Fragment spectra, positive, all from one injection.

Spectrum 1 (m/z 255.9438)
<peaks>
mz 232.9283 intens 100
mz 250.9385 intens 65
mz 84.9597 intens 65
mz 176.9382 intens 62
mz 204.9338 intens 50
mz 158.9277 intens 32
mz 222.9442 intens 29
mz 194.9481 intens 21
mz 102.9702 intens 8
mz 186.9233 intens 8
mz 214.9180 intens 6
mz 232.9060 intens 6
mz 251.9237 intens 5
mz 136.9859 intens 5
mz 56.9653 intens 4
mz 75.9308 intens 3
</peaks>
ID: Reads as inorganic or metal-containing ion. tR 4.7 min.

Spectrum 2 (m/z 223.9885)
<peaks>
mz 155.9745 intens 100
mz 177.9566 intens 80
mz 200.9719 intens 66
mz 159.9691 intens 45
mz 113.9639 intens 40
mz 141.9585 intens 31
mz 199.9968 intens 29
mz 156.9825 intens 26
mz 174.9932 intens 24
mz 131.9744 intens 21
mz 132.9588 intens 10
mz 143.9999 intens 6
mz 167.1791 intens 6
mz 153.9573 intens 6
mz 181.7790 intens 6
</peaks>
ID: Reads as inorganic or metal-containing ion. tR 4.7 min.

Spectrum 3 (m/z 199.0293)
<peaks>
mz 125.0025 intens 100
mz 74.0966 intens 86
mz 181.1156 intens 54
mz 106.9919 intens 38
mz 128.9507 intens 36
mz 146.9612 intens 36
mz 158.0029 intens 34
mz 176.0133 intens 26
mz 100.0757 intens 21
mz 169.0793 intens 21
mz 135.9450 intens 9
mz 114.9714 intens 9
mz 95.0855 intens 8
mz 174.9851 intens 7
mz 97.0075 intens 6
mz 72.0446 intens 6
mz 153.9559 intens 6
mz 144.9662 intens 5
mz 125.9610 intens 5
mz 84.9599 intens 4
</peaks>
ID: Reads as inorganic or metal-containing ion. This scan alone may not settle the call. tR 4.7 min.

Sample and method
Organism or sample type: Homo sapiens
Mass spectrometer: Q Exactive
Study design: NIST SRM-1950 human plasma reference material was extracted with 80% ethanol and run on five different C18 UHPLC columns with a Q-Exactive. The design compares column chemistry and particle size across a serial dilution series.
Material: serum (NIST SRM 1950)
Dose: dilution factor 25
Method: Kinetex 2.6 um C18
Extract: 80% ethanol
Project: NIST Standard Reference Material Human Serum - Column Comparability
